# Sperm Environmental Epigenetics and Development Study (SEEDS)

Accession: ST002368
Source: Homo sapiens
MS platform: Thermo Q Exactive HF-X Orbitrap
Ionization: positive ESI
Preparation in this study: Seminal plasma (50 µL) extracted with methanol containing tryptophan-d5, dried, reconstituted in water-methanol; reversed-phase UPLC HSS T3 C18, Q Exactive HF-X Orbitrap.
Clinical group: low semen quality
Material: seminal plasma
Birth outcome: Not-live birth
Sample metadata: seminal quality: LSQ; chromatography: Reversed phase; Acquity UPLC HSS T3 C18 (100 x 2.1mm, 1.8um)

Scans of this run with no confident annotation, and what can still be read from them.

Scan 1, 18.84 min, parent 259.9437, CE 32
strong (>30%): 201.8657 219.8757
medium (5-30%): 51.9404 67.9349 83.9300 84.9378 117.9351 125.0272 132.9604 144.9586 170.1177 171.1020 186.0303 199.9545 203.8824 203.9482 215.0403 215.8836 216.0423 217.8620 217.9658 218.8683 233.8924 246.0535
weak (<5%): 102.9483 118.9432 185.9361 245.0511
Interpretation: Likely inorganic or metal-containing ion. (p = 0.80) The spectrum may be mixed.

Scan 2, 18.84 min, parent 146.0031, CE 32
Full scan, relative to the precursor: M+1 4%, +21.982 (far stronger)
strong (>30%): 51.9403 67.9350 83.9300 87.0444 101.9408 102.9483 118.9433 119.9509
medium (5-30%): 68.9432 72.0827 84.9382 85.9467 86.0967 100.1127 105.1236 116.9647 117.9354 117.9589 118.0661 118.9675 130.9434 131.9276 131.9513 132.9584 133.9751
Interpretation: Likely inorganic or metal-containing ion. (p = 0.80)

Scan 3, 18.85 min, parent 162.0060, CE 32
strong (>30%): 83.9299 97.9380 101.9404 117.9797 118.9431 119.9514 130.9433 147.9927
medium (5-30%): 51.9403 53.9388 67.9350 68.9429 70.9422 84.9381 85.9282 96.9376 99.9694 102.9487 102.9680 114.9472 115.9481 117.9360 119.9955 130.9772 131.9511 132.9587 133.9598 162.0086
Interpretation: Likely inorganic or metal-containing ion. (p = 0.80) The spectrum may be mixed.

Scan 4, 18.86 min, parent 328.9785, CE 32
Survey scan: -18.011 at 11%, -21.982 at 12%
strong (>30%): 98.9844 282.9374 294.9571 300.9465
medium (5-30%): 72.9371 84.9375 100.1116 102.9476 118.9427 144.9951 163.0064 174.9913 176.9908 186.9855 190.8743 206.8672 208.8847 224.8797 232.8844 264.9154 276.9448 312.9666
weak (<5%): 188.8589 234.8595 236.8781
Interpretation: Likely inorganic or metal-containing ion. (p = 0.80)

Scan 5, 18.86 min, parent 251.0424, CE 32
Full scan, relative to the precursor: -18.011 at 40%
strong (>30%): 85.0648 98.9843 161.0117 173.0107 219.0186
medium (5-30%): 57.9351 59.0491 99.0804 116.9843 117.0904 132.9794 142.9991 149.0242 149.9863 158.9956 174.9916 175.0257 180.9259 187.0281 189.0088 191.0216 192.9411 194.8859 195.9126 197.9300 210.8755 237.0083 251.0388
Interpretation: Precursor loses C2H4O2 to 191.0216. Small ions: 99.0804 C6H11O+, 85.0648 C5H9O+, 59.0491 C3H7O+.

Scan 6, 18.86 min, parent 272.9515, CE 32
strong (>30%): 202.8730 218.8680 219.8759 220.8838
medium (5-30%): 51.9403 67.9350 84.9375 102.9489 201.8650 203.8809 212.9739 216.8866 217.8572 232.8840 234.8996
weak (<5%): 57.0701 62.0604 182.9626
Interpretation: Likely inorganic or metal-containing ion. (p = 0.80) The spectrum may be mixed.

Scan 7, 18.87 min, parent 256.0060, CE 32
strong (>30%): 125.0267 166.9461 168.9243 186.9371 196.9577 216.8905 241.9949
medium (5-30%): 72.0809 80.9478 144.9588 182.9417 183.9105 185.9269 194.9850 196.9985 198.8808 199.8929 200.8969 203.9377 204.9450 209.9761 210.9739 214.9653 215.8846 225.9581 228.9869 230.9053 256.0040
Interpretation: Likely inorganic or metal-containing ion. (p = 0.80)

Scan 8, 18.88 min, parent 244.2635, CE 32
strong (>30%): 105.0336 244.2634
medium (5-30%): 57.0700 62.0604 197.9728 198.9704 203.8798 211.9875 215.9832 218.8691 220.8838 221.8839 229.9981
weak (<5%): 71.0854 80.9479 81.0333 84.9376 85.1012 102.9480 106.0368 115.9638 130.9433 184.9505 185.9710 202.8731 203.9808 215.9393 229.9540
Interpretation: Ion C15H34NO+, likely [M+H]+ of C15H33NO; structure open. The spectrum may be mixed.

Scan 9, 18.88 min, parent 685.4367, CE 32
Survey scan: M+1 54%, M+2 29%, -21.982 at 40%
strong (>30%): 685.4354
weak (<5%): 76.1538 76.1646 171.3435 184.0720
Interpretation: Ion formula C42H63NaO4P+; adduct and structure open. This ion alone may not settle the call.

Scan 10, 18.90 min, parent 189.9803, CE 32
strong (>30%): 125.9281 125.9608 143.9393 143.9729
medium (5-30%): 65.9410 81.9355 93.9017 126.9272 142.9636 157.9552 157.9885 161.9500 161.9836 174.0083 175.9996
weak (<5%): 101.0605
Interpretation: Likely inorganic or metal-containing ion. (p = 0.80) The spectrum may be mixed.

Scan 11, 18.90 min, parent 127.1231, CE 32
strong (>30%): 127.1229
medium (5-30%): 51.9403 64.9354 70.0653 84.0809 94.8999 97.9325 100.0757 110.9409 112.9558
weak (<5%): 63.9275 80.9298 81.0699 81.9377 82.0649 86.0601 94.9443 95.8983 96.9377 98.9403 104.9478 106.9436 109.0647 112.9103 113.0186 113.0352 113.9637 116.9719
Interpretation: Best ion formula, uncertain: C7H15N2+. The call may need more than this one scan. The spectrum may be mixed.

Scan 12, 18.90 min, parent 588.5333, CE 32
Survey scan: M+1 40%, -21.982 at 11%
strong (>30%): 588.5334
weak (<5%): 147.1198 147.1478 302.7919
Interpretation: Ion formula C36H71NNaO3+; adduct and structure open. This ion alone may not settle the call.

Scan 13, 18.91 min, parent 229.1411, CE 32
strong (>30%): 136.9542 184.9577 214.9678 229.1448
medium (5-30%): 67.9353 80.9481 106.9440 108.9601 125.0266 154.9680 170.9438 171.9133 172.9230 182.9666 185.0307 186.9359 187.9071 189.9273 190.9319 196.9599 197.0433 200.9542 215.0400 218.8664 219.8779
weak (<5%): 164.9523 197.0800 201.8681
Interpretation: Likely inorganic or metal-containing ion. (p = 0.80) The spectrum may be mixed.

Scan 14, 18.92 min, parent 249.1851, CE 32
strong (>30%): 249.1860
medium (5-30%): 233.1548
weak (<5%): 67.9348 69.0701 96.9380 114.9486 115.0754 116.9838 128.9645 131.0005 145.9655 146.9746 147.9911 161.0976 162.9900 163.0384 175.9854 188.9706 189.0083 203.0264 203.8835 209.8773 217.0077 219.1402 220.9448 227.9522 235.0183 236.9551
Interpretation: Small ions: 115.0754 C6H11O2+, 69.0701 C5H9+. The spectrum may be mixed.

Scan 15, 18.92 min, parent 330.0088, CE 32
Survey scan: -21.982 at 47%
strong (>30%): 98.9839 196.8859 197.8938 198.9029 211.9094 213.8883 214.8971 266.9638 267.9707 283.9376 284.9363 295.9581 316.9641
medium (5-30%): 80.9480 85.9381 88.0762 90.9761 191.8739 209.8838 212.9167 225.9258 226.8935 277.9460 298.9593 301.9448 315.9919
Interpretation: Likely inorganic or metal-containing ion. (p = 0.80)

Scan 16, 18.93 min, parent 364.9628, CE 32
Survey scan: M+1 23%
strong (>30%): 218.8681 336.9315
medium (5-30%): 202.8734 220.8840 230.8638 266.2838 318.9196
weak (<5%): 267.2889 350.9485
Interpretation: Likely inorganic or metal-containing ion. (p = 0.80)

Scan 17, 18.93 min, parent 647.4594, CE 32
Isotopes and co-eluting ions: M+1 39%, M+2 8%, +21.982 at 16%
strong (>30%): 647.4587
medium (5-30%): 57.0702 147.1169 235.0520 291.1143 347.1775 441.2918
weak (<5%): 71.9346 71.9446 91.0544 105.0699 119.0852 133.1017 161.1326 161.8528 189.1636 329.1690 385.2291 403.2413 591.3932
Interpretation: Tentatively Irgafos 168, CC(C)(C)c1ccc(OP(Oc2ccc(C(C)(C)C)cc2C(C)(C)C)Oc2ccc(C(C)(C)C)cc2C(C)(C)C)c(C(C)(C)C)c1 (C42H63O3P, [M+H]+). Class: Benzene and substituted derivatives. (p = 0.61).
Fragment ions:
- 57.0702 C4H9+
- 91.0544 C7H7+
- 105.0699 C8H9+
- 119.0852 C9H11+
- 133.1017 C10H13+
- 147.1169 C11H15+
- 161.1326 C12H17+
- 189.1636 C14H21+
- 235.0520 C12H12O3P+
- 291.1143 C16H20O3P+
- 347.1775 C20H28O3P+
- 403.2413 C24H36O3P+
- 647.4587 precursor
Candidates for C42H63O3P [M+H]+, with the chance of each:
- Irgafos 168, CC(C)(C)c1ccc(OP(Oc2ccc(C(C)(C)C)cc2C(C)(C)C)Oc2ccc(C(C)(C)C)cc2C(C)(C)C)c(C(C)(C)C)c1 0.61
- tris(3,5-ditert-butylphenyl) phosphite, CC(C)(C)c1cc(OP(Oc2cc(C(C)(C)C)cc(C(C)(C)C)c2)Oc2cc(C(C)(C)C)cc(C(C)(C)C)c2)cc(C(C)(C)C)c1 0.04
- none of these 0.35

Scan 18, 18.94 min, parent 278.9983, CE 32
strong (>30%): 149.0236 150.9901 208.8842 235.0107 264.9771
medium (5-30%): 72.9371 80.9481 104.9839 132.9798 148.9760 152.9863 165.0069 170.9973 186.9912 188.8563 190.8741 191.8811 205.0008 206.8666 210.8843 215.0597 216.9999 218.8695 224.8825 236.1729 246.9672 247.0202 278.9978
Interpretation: Likely inorganic or metal-containing ion. (p = 0.80) The spectrum may be mixed.

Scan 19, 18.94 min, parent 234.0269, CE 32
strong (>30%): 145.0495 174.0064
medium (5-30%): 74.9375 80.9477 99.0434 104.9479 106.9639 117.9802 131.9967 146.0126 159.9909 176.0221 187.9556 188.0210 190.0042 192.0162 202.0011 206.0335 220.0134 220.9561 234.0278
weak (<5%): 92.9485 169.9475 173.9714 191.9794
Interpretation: Precursor loses C2H4O2 to 174.0064. Small ions: 145.0495 C6H9O4+. The spectrum may be mixed.
